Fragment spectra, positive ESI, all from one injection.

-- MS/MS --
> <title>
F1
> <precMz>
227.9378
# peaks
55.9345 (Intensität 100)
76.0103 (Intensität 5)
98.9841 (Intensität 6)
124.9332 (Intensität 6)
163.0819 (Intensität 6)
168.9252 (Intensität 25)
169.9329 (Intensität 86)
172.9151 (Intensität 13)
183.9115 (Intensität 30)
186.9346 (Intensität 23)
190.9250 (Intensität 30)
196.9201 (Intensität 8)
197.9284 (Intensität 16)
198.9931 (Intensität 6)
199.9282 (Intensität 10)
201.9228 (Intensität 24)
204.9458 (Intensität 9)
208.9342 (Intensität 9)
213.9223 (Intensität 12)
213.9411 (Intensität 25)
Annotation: Reads as inorganic or metal-containing ion. Estimated probability 0.80. Observed at 15 s. CE 60.

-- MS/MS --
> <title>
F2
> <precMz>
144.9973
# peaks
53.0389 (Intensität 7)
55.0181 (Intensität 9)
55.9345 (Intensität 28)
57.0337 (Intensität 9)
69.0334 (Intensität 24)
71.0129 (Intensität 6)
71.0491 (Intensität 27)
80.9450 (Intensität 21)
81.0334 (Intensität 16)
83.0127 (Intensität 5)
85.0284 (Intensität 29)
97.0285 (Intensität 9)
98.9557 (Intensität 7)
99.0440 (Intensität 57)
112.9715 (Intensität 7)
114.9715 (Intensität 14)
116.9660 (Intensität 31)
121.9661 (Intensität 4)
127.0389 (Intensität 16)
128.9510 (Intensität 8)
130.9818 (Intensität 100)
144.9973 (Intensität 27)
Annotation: Reads as inorganic or metal-containing ion. A better scan would help confirm this. Estimated probability 0.78. The spectrum may be mixed. Observed at 15 s. CE 60.

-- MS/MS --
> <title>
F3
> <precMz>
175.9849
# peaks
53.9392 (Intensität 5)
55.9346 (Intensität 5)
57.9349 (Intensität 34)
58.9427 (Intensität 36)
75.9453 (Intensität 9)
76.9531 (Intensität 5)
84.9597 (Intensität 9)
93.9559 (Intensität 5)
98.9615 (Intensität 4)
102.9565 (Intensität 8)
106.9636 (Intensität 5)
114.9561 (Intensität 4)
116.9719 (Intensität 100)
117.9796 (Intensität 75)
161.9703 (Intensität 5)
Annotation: Reads as inorganic or metal-containing ion. Estimated probability 0.80. Observed at 15 s. CE 60.

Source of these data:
Species: Quercus ilex
Mass spectrometer: Thermo Q Exactive Orbitrap
Study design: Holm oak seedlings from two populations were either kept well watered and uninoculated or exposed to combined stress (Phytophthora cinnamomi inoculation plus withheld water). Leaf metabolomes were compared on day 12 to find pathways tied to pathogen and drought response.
Run details: time: day 12; treatment: combined stress (P. cinnamomi inoculation plus drought); material: leaf; method: positive mode; chromatography: Reversed phase; ACQUITY UPLC BEH C18 (100 x 2.1mm,1.7um)
Data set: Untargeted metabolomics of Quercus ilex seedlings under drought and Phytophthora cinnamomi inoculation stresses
